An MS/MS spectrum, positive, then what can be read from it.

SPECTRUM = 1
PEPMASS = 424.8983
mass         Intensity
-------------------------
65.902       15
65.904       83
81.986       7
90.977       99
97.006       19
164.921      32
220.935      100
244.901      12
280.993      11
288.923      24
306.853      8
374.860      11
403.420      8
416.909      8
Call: Reads as inorganic or metal-containing ion. Observed at 2024 s. Collision energy 27.5.

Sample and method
Organism: Homo sapiens
Mass spectrometer: Thermo Q Exactive Orbitrap
Method: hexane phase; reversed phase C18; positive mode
Extract: hexane phase
Strain: TERT-hWA
Treatment: adipogenic differentiation cocktail
Time: day 0
Material: Adipocyte spheroids
Project: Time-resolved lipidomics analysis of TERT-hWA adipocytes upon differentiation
